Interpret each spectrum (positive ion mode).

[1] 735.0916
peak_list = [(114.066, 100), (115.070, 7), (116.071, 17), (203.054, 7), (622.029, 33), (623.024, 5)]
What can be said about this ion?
By mass alone: 116.071 C5H10NO2+, 114.066 C4H8N3O+. Formula: undetermined. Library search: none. Elutes at 17 s.

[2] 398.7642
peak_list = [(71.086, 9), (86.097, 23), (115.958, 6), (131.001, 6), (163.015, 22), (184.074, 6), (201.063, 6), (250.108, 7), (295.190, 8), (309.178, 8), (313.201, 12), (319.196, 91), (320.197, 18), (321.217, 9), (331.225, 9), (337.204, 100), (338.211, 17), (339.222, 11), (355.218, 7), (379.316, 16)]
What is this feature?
By mass alone: 86.097 C5H12N+, 71.086 C5H11+. Formula: undetermined. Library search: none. Elutes at 393 s.

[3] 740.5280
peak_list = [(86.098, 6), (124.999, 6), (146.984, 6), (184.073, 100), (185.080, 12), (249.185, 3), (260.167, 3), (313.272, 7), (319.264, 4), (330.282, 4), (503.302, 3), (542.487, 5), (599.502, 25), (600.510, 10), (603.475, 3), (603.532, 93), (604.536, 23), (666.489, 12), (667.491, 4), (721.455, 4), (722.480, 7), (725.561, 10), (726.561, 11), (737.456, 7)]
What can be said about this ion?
Ion formula C41H75NO8P+; adduct and structure open. A better scan would help confirm this. Elutes at 489 s.

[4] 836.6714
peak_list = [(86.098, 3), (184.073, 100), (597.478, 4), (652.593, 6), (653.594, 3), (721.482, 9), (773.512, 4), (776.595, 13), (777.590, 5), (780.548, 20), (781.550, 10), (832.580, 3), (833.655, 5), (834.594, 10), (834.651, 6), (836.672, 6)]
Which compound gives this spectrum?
Ion formula probably C47H93N2NaO6P+. What was isolated is the M+1 isotope of that ion. (p = 0.52). Elutes at 524 s.

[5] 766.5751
peak_list = [(184.074, 100), (563.498, 4), (585.484, 6), (625.524, 4), (627.524, 3), (629.550, 22, "C41H73O4+ (loss of C3H8NO3P)"), (630.550, 8, "C40H72NO4+ (loss of C4H9O3P)"), (709.476, 5)]
What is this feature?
Ion formula probably C44H81NO7P+. (p = 0.87). Elutes at 547 s.

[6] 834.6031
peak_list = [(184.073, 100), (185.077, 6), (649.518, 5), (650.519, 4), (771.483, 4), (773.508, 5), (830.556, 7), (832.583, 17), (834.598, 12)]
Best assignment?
A weak lead: PC 40:6, C48H84NO8P, [M+H]+. A better scan would help confirm this. (p = 0.69). Elutes at 558 s.

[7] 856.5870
peak_list = [(86.098, 7, "C5H12N+"), (133.087, 8), (146.980, 16), (184.074, 54), (305.981, 9), (338.155, 6, "C24H20NO+"), (373.196, 7, "C29H25+"), (599.495, 8), (612.507, 5), (651.526, 9), (673.524, 44, "C45H69O4+ (loss of C3H15NNaO4P)"), (674.522, 21), (675.527, 6), (735.495, 5), (745.481, 12), (797.514, 52, "C45H75NaO8P+ (loss of C3H9N)"), (798.516, 26), (799.519, 8), (800.519, 8), (804.552, 31, "C44H80NNaO8P+ (loss of C4H4)"), (854.467, 7), (856.583, 100, "C48H84NNaO8P+ (precursor)")]
Which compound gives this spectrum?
Ion formula probably C48H84NNaO8P+. (p = 0.52). Elutes at 596 s.

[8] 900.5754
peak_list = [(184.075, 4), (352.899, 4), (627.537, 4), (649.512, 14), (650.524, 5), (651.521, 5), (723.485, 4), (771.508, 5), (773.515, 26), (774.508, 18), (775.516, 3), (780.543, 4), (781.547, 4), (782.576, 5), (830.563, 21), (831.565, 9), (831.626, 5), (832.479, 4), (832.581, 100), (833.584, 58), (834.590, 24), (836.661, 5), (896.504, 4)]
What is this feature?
Ion formula probably C49H84NNaO10P+. This ion alone may not settle the call. (p = 0.75). Elutes at 725 s.

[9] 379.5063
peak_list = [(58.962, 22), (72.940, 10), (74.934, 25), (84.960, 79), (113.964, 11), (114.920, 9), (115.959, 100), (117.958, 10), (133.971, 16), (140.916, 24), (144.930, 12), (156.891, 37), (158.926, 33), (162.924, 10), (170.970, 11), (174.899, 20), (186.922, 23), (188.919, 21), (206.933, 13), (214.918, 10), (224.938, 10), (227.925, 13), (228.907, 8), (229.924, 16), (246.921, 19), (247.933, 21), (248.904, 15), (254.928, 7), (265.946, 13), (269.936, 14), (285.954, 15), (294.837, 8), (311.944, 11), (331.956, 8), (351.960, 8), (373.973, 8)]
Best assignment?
Reads as inorganic or metal-containing ion. (p = 0.65). Elutes at 741 s.

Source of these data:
Organism: Homo sapiens
MS platform: maXis
Study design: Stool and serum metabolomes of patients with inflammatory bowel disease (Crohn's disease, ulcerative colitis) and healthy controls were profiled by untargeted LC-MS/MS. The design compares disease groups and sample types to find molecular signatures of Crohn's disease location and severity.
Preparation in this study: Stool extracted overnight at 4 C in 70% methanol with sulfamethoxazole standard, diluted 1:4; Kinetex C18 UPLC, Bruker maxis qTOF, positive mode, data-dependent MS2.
Run details: material: blood serum; clinical group: inflammatory bowel disease
Title: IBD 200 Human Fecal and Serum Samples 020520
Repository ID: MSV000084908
